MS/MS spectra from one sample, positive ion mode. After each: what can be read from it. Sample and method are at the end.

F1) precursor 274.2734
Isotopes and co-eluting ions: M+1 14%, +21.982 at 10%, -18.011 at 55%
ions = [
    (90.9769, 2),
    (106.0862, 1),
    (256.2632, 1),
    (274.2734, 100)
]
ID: Ion formula C16H36NO2+; adduct and structure open. Estimated probability 0.96. Observed at 7.2 min. CE 25.
Assigned peaks: m/z 106.0862 C4H12NO2+ loss of C12H24; m/z 256.2632 C16H34NO+ loss of H2O; m/z 274.2734 C16H36NO2+ (precursor)
Structure candidates, most likely first: Palmitic acid, CCCCCCCCCCCCCCCC(=O)O as [M+NH4]+ 0.30; Lauryldiethanolamine, CCCCCCCCCCCCN(CCO)CCO as [M+H]+ 0.08; other 0.62

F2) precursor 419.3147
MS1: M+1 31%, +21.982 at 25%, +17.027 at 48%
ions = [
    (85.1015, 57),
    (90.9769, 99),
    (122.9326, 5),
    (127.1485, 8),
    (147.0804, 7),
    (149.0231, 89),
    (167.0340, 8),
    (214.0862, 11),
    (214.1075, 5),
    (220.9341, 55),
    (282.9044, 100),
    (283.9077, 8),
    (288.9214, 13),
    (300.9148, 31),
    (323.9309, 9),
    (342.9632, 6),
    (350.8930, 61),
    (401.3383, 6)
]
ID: Ion formula C26H43O4+; adduct and structure open. Much of the strong signal is not assigned to this ion. Observed at 7.2 min. CE 25.

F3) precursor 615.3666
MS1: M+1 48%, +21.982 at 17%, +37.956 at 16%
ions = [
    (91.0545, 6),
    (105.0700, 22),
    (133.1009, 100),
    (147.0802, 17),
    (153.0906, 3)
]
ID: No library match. Tentative formulas, best first: C39H51O6+, score 0.83. If right, neutral C39H50O6, [M+H]+. Assuming C39H51O6+: main product ions: 147.0802 C10H11O+, 133.1009 C10H13+, 105.0700 C8H9+, 91.0545 C7H7+. Observed at 7.2 min. CE 25.

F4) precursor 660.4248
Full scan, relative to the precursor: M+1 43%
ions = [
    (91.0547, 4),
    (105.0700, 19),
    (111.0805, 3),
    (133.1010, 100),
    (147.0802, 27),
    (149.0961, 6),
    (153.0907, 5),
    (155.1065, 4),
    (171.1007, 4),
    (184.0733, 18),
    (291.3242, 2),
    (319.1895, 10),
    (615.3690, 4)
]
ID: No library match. No confident formula. Small ions: 149.0961 C10H13O+, 147.0802 C10H11O+, 133.1010 C10H13+, 105.0700 C8H9+. Observed at 7.2 min. CE 25.

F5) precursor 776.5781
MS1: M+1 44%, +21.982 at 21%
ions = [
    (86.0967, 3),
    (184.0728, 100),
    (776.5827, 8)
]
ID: Likely the lipid PC 34:1;O (C42H82NO9P, [M+H]+). Estimated probability 0.74. Observed at 7.2 min. CE 25.
Assigned peaks: m/z 184.0728 C5H15NO4P+; m/z 776.5827 C42H83NO9P+ (precursor)

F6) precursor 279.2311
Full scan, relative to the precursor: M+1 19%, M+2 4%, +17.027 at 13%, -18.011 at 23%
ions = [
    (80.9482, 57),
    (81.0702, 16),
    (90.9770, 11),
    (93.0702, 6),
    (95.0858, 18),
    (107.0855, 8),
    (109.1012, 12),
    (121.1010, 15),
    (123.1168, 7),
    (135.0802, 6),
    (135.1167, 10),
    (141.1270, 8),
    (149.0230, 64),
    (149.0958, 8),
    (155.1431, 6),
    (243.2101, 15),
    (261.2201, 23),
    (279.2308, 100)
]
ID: Ion formula C18H31O2+; adduct and structure open. Observed at 7.2 min. CE 25.

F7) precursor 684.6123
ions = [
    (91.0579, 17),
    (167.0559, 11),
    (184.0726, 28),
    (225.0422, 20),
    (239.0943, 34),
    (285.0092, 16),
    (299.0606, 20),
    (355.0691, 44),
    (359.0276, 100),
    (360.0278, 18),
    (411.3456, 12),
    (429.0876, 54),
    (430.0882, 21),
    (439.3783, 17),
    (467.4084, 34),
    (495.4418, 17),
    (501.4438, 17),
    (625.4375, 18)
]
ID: Likely siloxane background ion. Estimated probability 0.95. The spectrum may be mixed. Observed at 7.2 min. CE 25.

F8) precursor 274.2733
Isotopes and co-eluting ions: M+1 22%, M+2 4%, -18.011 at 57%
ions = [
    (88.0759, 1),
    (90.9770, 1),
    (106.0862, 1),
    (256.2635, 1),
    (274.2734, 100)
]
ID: Ion formula C16H36NO2+; adduct and structure open. Estimated probability 1.00. Observed at 7.3 min. CE 25.
Assigned peaks: m/z 88.0759 C4H10NO+ loss of C12H26O; m/z 106.0862 C4H12NO2+ loss of C12H24; m/z 256.2635 C16H34NO+ loss of H2O; m/z 274.2734 C16H36NO2+ (precursor)

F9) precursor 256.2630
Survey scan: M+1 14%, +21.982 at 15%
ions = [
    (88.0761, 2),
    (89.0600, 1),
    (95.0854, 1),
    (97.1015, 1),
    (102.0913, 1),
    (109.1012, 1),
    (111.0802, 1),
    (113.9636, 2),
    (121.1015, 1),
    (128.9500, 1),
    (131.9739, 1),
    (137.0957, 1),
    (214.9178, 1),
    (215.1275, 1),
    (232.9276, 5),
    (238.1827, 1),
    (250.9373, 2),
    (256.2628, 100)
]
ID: Best ion formula, uncertain: C16H34NO+. This spectrum alone may not be enough to confirm it. Observed at 7.2 min. CE 25.

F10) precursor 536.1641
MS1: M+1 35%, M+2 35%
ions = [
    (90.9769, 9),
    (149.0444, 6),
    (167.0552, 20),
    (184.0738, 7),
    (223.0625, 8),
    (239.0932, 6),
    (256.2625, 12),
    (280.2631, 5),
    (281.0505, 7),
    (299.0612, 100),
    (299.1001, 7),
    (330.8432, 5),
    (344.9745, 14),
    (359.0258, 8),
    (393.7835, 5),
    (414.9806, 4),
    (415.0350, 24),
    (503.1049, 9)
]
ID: Likely siloxane background ion. Estimated probability 0.95. Observed at 7.2 min. CE 25.

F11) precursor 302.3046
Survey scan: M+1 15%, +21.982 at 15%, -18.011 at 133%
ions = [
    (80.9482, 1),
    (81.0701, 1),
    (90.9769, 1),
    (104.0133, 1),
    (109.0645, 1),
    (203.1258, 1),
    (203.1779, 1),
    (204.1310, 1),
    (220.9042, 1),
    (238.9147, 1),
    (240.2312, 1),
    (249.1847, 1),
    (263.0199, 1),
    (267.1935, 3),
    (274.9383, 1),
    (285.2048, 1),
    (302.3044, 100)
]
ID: Best ion formula, uncertain: C18H40NO2+. Observed at 7.1 min. CE 25.

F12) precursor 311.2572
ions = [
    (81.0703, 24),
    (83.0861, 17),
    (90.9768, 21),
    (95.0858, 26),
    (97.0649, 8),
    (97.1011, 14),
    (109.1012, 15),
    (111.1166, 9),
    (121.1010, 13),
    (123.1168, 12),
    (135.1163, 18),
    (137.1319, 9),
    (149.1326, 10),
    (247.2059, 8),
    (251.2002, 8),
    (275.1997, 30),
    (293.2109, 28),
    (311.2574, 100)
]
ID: Ion formula C19H35O3+; adduct and structure open. Class: Glycerolipids. Estimated probability 1.00. Observed at 7.1 min. CE 25.
Assigned peaks: m/z 81.0703 C6H9+; m/z 83.0861 C6H11+; m/z 95.0858 C7H11+; m/z 97.0649 C6H9O+; m/z 97.1011 C7H13+; m/z 109.1012 C8H13+; m/z 111.1166 C8H15+; m/z 121.1010 C9H13+ loss of C10H22O3; m/z 123.1168 C9H15+ loss of C10H20O3; m/z 135.1163 C10H15+ loss of C9H20O3; m/z 137.1319 C10H17+ loss of C9H18O3; m/z 149.1326 C11H17+ loss of C8H18O3; m/z 247.2059 C17H27O+ loss of C2H8O2; m/z 251.2002 C16H27O2+ loss of C3H8O; m/z 311.2574 C19H35O3+ (precursor)

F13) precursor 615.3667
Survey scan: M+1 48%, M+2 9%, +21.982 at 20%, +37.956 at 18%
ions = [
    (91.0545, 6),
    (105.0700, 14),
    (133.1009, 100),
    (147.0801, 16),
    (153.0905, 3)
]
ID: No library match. Tentative formulas, best first: C39H51O6+, score 0.81. If right, neutral C39H50O6, [M+H]+. Assuming C39H51O6+: assigned ions: 147.0801 C10H11O+, 133.1009 C10H13+, 105.0700 C8H9+, 91.0545 C7H7+. Observed at 7.3 min. CE 25.

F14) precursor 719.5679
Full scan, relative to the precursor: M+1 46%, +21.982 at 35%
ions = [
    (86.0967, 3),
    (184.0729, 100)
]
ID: Ion C39H80N2O7P+, likely [M+H]+ of C39H79N2O7P; structure open. Estimated probability 0.84. Observed at 7.1 min. CE 25.
Assigned peaks: m/z 184.0729 C5H15NO4P+

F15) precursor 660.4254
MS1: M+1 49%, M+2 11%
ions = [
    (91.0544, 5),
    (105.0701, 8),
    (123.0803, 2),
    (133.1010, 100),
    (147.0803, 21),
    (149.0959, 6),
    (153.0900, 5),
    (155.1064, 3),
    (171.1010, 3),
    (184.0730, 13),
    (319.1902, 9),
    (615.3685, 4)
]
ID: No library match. No confident formula. Small ions: 149.0959 C10H13O+, 133.1010 C10H13+, 105.0701 C8H9+. Observed at 7.1 min. CE 25.

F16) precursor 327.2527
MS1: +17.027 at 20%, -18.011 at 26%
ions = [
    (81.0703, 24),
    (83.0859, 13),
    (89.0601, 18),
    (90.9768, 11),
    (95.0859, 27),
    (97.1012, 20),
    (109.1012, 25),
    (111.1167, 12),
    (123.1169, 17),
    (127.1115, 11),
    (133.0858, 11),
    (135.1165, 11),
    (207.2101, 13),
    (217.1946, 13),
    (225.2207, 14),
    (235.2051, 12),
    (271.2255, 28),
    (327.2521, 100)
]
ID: Ion formula C19H35O4+; adduct and structure open. Estimated probability 0.99. Observed at 7.2 min. CE 25.
Assigned peaks: m/z 81.0703 C6H9+; m/z 83.0859 C6H11+; m/z 95.0859 C7H11+; m/z 97.1012 C7H13+; m/z 109.1012 C8H13+; m/z 111.1167 C8H15+; m/z 123.1169 C9H15+; m/z 127.1115 C8H15O+; m/z 135.1165 C10H15+ loss of C9H20O4; m/z 207.2101 C15H27+ loss of C4H8O4; m/z 217.1946 C16H25+ loss of C3H10O4; m/z 225.2207 C15H29O+ loss of C4H6O3; m/z 235.2051 C16H27O+ loss of C3H8O3; m/z 327.2521 C19H35O4+ (precursor)

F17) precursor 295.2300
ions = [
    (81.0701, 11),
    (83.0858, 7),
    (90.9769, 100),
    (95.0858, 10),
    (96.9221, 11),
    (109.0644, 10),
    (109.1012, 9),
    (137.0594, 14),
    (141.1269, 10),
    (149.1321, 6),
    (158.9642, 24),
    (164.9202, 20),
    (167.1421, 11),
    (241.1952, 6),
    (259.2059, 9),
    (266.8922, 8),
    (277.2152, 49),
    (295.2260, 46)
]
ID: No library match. No confident formula. Small ions: 95.0858 C7H11+, 83.0858 C6H11+, 81.0701 C6H9+. Observed at 7.3 min. CE 25.

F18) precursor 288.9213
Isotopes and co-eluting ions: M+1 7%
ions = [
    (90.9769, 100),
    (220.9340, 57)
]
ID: Likely inorganic or metal-containing ion. Estimated probability 0.65. Observed at 7.3 min. CE 25.

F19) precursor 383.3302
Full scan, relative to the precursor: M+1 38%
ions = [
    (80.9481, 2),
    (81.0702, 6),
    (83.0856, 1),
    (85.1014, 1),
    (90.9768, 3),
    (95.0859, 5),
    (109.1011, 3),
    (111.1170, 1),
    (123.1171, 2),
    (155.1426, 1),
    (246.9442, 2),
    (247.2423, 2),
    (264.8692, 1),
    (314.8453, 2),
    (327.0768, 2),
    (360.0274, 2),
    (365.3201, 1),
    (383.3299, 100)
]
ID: Ion formula C27H43O+; adduct and structure open. A better scan would help confirm this. Estimated probability 0.98. Observed at 7.1 min. CE 25.
Assigned peaks: m/z 81.0702 C6H9+; m/z 83.0856 C6H11+; m/z 85.1014 C6H13+; m/z 95.0859 C7H11+; m/z 109.1011 C8H13+; m/z 111.1170 C8H15+; m/z 123.1171 C9H15+; m/z 155.1426 C10H19O+; m/z 247.2423 C18H31+ loss of C9H12O; m/z 365.3201 C27H41+ loss of H2O; m/z 383.3299 C27H43O+ (precursor)
Structure candidates, most likely first: 3,5-cholestadien-7-one, CC(C)CCCC(C)C1CCC2C3C(=O)C=C4C=CCCC4(C)C3CCC12C as [M+H]+ 0.25; Cholest-4,6-Dien-3-One, CC(C)CCCC(C)C1CCC2C3C=CC4=CC(=O)CCC4(C)C3CCC12C as [M+H]+ 0.20; CC(C)CCCC(C)C1CCC2C3C(C=O)=C4C=CCCC4(C)C3CCC12C as [M+H]+ 0.04; 7-Oxocholesterol, CC(C)CCCC(C)C1CCC2C3C(=O)C=C4CC(O)CCC4(C)C3CCC12C as [M+H-H2O]+ 0.03; other 0.48

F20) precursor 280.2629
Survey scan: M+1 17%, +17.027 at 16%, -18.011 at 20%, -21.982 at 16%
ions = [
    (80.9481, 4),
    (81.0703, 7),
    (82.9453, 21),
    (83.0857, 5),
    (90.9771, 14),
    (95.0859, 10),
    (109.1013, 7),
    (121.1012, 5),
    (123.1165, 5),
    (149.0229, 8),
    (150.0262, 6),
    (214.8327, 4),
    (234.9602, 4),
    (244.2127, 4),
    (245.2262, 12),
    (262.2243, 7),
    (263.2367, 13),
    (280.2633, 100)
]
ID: Ion formula C18H34NO+; adduct and structure open. This ion alone may not settle the call. Estimated probability 0.98. Observed at 7.2 min. CE 25.
Assigned peaks: m/z 81.0703 C6H9+ loss of C12H25NO; m/z 83.0857 C6H11+ loss of C12H23NO; m/z 95.0859 C7H11+ loss of C11H23NO; m/z 109.1013 C8H13+ loss of C10H21NO; m/z 121.1012 C9H13+ loss of C9H21NO; m/z 123.1165 C9H15+ loss of C9H19NO; m/z 245.2262 C18H29+ loss of H2O + NH3; m/z 263.2367 C18H31O+ loss of NH3; m/z 280.2633 C18H34NO+ (precursor)

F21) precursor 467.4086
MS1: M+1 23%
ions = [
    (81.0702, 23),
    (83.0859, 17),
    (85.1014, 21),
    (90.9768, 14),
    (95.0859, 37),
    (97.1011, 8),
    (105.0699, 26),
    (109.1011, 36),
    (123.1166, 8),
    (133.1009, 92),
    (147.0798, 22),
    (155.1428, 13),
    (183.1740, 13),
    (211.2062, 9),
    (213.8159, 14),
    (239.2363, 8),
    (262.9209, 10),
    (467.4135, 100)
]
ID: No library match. Tentative formulas, best first: C29H55O4+, score 0.90. If right, neutral C29H54O4, [M+H]+. Assuming C29H55O4+: peaks explained: 239.2363 C16H31O+, 211.2062 C14H27O+, 183.1740 C12H23O+, 155.1428 C10H19O+, 147.0798 C10H11O+, 133.1009 C10H13+, 123.1166 C9H15+, 109.1011 C8H13+, 105.0699 C8H9+, 97.1011 C7H13+, 95.0859 C7H11+, 85.1014 C6H13+, 83.0859 C6H11+, 81.0702 C6H9+. Observed at 7.3 min. CE 25.

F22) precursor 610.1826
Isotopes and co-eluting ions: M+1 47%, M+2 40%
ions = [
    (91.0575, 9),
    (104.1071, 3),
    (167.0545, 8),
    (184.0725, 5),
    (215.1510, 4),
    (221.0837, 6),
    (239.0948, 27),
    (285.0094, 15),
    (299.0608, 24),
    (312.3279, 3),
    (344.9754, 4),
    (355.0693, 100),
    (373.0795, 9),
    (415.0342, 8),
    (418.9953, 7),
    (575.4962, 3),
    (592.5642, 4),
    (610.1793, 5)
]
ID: Likely siloxane background ion. Estimated probability 0.95. Observed at 7.3 min. CE 25.

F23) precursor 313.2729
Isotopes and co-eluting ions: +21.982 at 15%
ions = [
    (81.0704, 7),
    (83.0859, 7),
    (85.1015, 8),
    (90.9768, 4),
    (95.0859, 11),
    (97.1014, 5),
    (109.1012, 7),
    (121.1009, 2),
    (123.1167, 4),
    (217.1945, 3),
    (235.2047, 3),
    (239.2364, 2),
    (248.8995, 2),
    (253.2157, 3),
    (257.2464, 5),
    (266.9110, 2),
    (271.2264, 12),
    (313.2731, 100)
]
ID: Likely the lipid MG 16:0 (C19H38O4, [M+H-H2O]+). Estimated probability 0.71. Observed at 7.2 min. CE 25.
Assigned peaks: m/z 81.0704 C6H9+; m/z 83.0859 C6H11+; m/z 85.1015 C6H13+; m/z 95.0859 C7H11+; m/z 97.1014 C7H13+; m/z 109.1012 C8H13+; m/z 121.1009 C9H13+ loss of C10H24O3; m/z 123.1167 C9H15+ loss of C10H22O3; m/z 217.1945 C16H25+ loss of C3H12O3; m/z 239.2364 C16H31O+ loss of C3H6O2; m/z 253.2157 C16H29O2+ loss of C3H8O; m/z 271.2264 C16H31O3+ loss of C3H6; m/z 313.2731 C19H37O3+ (precursor)

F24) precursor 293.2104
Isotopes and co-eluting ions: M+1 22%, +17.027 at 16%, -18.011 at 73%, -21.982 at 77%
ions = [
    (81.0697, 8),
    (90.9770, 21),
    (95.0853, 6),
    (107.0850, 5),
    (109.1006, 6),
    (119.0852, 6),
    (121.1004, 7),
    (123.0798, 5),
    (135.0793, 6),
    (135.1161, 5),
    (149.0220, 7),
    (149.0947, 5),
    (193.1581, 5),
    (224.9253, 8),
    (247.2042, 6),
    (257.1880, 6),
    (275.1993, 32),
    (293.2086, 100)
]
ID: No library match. No confident formula. Small ions: 119.0852 C9H11+, 95.0853 C7H11+, 81.0697 C6H9+. Observed at 7.3 min. CE 25.

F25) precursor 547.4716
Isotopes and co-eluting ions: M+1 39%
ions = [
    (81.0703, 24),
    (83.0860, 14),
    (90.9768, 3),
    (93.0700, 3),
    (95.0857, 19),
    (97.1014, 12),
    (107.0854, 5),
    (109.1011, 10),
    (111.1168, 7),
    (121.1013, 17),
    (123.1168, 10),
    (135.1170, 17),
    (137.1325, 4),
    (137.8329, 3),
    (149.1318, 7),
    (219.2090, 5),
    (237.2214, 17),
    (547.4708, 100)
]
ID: Best ion formula, uncertain: C35H63O4+. Observed at 7.3 min. CE 25.
Assigned peaks: m/z 81.0703 C6H9+; m/z 83.0860 C6H11+; m/z 93.0700 C7H9+; m/z 95.0857 C7H11+; m/z 97.1014 C7H13+; m/z 107.0854 C8H11+; m/z 109.1011 C8H13+; m/z 111.1168 C8H15+; m/z 121.1013 C9H13+; m/z 123.1168 C9H15+; m/z 135.1170 C10H15+; m/z 137.1325 C10H17+; m/z 149.1318 C11H17+; m/z 237.2214 C16H29O+; m/z 547.4708 C35H63O4+ (precursor)

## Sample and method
Source: Homo sapiens
Mass spectrometer: ABI Sciex 6600 TripleTOF
Sample metadata: strain: PLC/PRF/5 (PLC) hepatocellular carcinoma cell line; material: Cultured cells; genotype: wild type; chromatography: HILIC; ACQUITY UPLC BEH Amide (100 x 2.1mm,1.7um)
Study: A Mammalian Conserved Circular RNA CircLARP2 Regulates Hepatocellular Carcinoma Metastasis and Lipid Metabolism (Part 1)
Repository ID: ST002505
